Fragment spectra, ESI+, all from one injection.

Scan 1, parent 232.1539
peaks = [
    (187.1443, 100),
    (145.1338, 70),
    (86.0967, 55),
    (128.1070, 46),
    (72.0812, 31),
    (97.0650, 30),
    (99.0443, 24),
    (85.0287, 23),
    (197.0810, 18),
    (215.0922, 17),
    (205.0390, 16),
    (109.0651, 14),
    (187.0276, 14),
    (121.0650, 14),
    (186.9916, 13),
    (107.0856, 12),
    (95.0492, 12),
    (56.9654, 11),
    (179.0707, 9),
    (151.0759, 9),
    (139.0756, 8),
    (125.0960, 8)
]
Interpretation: Ion formula C11H22NO4+; adduct and structure open. This scan alone may not settle the call. Eluted at 54 s.
Annotated peaks: 85.0287: C4H5O2+; 95.0492: C6H7O+; 97.0650: C6H9O+; 99.0443: C5H7O2+; 107.0856: C8H11+; 109.0651: C7H9O+; 121.0650: C8H9O+; 139.0756: C8H11O2+; 151.0759: C9H11O2+

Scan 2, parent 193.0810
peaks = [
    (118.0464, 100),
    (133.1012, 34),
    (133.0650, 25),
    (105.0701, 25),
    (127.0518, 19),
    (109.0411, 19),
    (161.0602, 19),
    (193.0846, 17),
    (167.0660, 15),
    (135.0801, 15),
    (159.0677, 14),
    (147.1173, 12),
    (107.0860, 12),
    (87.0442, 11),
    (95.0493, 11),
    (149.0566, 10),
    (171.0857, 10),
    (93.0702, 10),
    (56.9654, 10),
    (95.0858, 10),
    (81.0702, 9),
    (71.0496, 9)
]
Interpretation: Low-mass fragments fit 133.1012 C10H13+, 107.0860 C8H11+, 105.0701 C8H9+, 93.0702 C7H9+, 87.0442 C4H7O2+, 81.0702 C6H9+. Eluted at 56 s.

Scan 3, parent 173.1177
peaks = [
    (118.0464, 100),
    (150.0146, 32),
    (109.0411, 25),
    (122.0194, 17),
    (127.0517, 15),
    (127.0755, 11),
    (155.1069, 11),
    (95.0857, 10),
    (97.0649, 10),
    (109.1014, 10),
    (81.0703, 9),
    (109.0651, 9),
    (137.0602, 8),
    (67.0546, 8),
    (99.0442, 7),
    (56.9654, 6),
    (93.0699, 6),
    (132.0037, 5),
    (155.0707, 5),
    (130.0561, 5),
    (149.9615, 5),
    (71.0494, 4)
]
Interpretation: Ion C9H17O3+, likely [M+H]+ of C9H16O3; structure open. Some main peaks are unassigned, so the spectrum may be mixed. Eluted at 52 s.

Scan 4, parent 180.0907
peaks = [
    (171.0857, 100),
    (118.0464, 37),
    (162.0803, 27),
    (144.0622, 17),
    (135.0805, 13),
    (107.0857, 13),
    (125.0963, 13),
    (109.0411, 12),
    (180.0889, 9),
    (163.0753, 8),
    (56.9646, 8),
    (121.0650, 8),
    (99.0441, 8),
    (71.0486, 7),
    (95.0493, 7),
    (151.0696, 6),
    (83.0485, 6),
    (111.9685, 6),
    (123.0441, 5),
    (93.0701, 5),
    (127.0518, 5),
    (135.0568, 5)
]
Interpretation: Losses from the precursor: H2O to 162.0803. Low-mass fragments fit 123.0441 C7H7O2+, 121.0650 C8H9O+, 107.0857 C8H11+. Eluted at 59 s.

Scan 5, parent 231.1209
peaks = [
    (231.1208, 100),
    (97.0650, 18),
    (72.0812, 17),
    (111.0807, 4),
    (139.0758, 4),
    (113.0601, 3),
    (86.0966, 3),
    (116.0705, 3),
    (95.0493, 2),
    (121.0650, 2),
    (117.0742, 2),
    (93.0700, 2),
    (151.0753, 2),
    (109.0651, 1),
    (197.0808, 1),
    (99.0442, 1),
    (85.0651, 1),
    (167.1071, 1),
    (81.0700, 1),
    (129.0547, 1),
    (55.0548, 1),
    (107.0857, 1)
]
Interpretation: Low-mass fragments fit 129.0547 C6H9O3+, 107.0857 C8H11+, 99.0442 C5H7O2+, 93.0700 C7H9+, 86.0966 C5H12N+, 81.0700 C6H9+, 72.0812 C4H10N+, 55.0548 C4H7+. Eluted at 65 s.

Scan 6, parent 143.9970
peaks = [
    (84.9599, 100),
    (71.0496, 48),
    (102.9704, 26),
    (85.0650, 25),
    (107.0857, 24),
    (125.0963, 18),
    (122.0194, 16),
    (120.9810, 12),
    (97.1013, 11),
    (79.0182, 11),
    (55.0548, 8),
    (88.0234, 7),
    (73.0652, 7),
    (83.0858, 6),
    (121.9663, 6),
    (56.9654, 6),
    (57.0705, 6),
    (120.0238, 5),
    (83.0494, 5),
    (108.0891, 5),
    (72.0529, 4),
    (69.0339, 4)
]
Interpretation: Likely calcium adduct ion: CaC3H6NO3+. Eluted at 65 s.

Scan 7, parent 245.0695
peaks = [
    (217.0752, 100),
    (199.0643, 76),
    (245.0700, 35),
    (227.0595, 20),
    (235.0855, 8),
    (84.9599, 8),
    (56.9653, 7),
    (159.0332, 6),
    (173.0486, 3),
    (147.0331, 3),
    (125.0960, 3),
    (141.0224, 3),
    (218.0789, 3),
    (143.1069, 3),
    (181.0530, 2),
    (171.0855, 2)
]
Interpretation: Reads as metal adduct ion. Eluted at 58 s.

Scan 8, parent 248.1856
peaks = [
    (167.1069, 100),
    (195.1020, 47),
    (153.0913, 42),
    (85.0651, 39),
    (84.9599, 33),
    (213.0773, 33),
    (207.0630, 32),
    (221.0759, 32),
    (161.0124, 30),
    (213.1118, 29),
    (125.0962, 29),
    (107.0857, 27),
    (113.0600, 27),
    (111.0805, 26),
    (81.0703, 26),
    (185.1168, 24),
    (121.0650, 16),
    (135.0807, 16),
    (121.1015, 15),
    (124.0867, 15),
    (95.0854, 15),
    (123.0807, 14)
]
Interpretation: Ion C12H26NO4+, likely [M+NH4]+ of C12H22O4; structure open. Eluted at 64 s.
Annotated peaks: 81.0703: C6H9+; 85.0651: C5H9O+; 95.0854: C7H11+; 107.0857: C8H11+; 111.0805: C7H11O+; 113.0600: C6H9O2+; 121.0650: C8H9O+; 135.0807: C9H11O+; 153.0913: C9H13O2+; 167.1069: C10H15O2+; 185.1168: C10H17O3+

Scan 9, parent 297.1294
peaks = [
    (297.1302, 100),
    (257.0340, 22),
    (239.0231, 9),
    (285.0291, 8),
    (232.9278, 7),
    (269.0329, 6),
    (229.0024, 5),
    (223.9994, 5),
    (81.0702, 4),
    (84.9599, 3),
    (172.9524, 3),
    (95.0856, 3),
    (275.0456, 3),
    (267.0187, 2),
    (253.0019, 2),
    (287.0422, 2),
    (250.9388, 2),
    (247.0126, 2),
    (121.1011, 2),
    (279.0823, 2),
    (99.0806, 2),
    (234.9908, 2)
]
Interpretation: Reads as inorganic or metal-containing ion. This scan alone may not settle the call. Eluted at 53 s.

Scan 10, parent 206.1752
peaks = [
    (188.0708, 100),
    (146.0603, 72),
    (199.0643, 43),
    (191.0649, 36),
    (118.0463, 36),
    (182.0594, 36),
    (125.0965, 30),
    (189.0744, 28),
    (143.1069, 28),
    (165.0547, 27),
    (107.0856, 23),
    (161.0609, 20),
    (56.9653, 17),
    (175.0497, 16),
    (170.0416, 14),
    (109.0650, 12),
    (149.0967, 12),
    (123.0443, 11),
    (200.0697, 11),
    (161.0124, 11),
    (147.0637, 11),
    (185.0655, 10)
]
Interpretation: Ion formula probably C10H24NO3+. Some main peaks are unassigned, so the spectrum may be mixed. Eluted at 57 s.

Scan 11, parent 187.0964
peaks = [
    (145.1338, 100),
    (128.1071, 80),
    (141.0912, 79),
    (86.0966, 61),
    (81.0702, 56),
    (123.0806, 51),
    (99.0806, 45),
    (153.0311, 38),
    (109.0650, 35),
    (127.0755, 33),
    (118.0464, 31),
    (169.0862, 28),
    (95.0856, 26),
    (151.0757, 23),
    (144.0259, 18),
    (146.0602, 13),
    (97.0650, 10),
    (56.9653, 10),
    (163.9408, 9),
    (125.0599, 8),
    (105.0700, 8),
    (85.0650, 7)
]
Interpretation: Losses from the precursor: H2O to 169.0862, 2 H2O to 151.0757, CH2O2 to 141.0912, C2H4O2 to 127.0755. Low-mass fragments fit 141.0912 C8H13O2+, 127.0755 C7H11O2+, 125.0599 C7H9O2+, 109.0650 C7H9O+, 99.0806 C6H11O+, 97.0650 C6H9O+, 95.0856 C7H11+, 85.0650 C5H9O+, 81.0702 C6H9+. Eluted at 57 s.

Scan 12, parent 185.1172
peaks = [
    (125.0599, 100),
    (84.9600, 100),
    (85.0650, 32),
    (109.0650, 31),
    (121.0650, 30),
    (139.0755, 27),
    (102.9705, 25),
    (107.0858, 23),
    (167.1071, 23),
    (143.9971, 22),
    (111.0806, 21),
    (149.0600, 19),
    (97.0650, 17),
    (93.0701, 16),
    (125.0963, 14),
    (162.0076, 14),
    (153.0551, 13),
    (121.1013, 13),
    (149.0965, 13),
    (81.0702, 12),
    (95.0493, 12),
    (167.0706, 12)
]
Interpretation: Ion C10H17O3+, likely [M+H]+ of C10H16O3; structure open. Eluted at 63 s.
Annotated peaks: 81.0702: C6H9+; 85.0650: C5H9O+; 93.0701: C7H9+; 95.0493: C6H7O+; 97.0650: C6H9O+; 107.0858: C8H11+; 109.0650: C7H9O+; 111.0806: C7H11O+; 121.0650: C8H9O+; 125.0599: C7H9O2+; 139.0755: C8H11O2+; 149.0965: C10H13O+; 167.1071: C10H15O2+

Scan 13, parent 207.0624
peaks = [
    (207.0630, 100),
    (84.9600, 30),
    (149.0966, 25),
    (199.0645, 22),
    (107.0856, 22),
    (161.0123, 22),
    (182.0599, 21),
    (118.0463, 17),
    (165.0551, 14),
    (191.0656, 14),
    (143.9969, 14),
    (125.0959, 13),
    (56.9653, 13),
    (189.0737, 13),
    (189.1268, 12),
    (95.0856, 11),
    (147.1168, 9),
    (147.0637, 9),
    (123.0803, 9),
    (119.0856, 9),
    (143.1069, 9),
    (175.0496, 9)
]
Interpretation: Ion formula probably C9H12NaO4+. Another ion of the same compound would help confirm this. Some main peaks are unassigned, so the spectrum may be mixed. Eluted at 60 s.

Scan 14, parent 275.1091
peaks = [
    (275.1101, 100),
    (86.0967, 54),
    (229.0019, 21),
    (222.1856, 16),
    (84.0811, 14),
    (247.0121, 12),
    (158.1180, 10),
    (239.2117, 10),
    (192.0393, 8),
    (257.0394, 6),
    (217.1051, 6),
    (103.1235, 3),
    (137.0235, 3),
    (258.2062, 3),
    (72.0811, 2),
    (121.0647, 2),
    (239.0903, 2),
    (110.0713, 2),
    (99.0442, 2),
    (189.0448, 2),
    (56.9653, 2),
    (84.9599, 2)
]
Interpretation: Unknown. Eluted at 52 s.

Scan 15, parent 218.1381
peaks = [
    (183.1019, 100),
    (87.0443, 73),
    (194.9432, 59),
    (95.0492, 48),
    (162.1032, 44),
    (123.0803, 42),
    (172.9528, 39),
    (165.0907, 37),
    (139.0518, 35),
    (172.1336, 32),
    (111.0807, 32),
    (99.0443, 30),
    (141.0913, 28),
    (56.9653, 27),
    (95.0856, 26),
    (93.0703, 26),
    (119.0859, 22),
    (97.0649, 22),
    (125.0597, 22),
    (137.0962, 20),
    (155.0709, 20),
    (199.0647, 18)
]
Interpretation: Ion formula probably C10H20NO4+. Eluted at 61 s.
Annotated peaks: 87.0443: C4H7O2+; 93.0703: C7H9+; 95.0492: C6H7O+; 95.0856: C7H11+; 97.0649: C6H9O+; 99.0443: C5H7O2+; 111.0807: C7H11O+; 119.0859: C9H11+; 125.0597: C7H9O2+; 137.0962: C9H13O+; 141.0913: C8H13O2+; 155.0709: C8H11O3+; 165.0907: C10H13O2+; 172.1336: C9H18NO2+; 183.1019: C10H15O3+

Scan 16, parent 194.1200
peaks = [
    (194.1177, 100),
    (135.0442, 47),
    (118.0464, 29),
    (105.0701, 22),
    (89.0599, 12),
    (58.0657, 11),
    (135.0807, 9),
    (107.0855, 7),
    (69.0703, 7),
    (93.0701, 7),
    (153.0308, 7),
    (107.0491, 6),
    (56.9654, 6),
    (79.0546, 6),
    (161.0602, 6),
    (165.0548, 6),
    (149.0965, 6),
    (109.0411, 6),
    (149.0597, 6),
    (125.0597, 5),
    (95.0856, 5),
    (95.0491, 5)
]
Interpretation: Low-mass fragments fit 149.0965 C10H13O+, 89.0599 C4H9O2+, 69.0703 C5H9+, 58.0657 C3H8N+. Often a marker: 89.0599 (polyethylene glycol unit); isomers are possible. Eluted at 53 s.

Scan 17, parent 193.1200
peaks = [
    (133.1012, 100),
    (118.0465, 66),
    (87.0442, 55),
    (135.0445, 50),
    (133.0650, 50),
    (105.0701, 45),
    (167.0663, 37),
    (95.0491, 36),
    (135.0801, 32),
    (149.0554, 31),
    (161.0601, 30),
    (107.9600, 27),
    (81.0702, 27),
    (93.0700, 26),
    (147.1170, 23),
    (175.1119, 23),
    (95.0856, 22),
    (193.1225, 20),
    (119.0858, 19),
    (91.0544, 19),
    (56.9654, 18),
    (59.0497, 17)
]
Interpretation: Ion formula probably C10H18NaO2+. This spectrum alone may not be enough to confirm it. Eluted at 62 s.

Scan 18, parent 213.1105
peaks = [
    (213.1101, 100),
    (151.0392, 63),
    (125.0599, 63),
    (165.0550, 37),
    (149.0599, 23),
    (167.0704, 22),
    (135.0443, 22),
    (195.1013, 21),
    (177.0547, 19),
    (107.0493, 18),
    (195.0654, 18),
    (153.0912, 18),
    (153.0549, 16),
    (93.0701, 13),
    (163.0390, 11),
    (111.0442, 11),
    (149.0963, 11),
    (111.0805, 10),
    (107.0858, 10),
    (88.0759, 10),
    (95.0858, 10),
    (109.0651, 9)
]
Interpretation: Ion formula probably C9H18NaO4+. This spectrum alone may not be enough to confirm it. Eluted at 66 s.

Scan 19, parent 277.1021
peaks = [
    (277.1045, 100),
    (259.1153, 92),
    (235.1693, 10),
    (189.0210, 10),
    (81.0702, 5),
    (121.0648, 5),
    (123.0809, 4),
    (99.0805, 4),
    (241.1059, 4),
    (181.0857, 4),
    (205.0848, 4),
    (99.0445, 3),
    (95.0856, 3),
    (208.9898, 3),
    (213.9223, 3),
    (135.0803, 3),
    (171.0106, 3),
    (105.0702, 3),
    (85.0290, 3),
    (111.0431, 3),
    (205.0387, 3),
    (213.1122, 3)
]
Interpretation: Ion formula probably C10H17N2O7+. This spectrum alone may not be enough to confirm it. Eluted at 63 s.

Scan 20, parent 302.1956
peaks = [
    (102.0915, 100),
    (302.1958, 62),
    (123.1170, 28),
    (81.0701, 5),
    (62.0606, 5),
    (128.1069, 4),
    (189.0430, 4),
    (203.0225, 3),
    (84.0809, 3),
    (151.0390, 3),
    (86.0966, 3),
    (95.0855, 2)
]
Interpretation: Tentatively CC1(C)CC(OC(=O)CCC(=O)O)CC(C)(C)N1CCO (C15H27NO5, [M+H]+). Eluted at 52 s.
Annotated peaks: 62.0606: C2H8NO+; 81.0701: C6H9+; 102.0915: C5H12NO+; 123.1170: C9H15+; 128.1069: C7H14NO+; 302.1958: precursor
Chance of each structure for C15H27NO5 [M+H]+: 0.64 CC1(C)CC(OC(=O)CCC(=O)O)CC(C)(C)N1CCO; 0.05 CC1(C)CC(O)CC(C)(C)N1CCOC(=O)CCC(=O)O; 0.04 CCON1C(C)(C)CC(OC(=O)CCC(=O)O)CC1(C)C; 0.03 CC(O)N1C(C)(C)CC(OC(=O)CCC(=O)O)CC1(C)C; 0.24 none of these

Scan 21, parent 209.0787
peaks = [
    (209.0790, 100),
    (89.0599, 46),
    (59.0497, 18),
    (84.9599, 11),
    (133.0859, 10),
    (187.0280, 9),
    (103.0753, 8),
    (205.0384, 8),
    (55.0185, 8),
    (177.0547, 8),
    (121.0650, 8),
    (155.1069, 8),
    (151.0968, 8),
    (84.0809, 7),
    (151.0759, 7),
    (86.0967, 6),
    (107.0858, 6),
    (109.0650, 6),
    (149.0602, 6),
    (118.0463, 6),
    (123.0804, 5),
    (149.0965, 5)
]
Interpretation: Low-mass fragments fit 109.0650 C7H9O+, 107.0858 C8H11+, 89.0599 C4H9O2+, 59.0497 C3H7O+, 55.0185 C3H3O+. Often a marker: 89.0599 (polyethylene glycol unit); isomers are possible. Eluted at 55 s.

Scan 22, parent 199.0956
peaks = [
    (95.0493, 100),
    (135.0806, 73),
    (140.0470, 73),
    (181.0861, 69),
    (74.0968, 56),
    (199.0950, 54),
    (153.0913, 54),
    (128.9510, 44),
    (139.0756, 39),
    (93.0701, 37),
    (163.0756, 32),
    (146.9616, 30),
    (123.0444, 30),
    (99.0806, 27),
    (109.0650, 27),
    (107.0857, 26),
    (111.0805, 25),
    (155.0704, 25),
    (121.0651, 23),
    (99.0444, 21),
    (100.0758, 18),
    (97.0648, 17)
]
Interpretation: Losses from the precursor: H2O to 181.0861, CH2O2 to 153.0913, C2H4O2 to 139.0756, CH2O2 + H2O to 135.0806. Low-mass fragments fit 155.0704 C8H11O3+, 135.0806 C9H11O+, 123.0444 C7H7O2+, 121.0651 C8H9O+, 111.0805 C7H11O+, 109.0650 C7H9O+, 107.0857 C8H11+, 99.0806 C6H11O+, 99.0444 C5H7O2+, 97.0648 C6H9O+, 95.0493 C6H7O+, 93.0701 C7H9+. Eluted at 65 s.

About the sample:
Organism: Homo sapiens
Mass spectrometer: Q Exactive
This injection: material: vagina; clinical group: healthy; method: C18 positive ESI, Q Exactive; extract: ethanol-water (9:1)
Study: Amerindians UrbanizationGradient
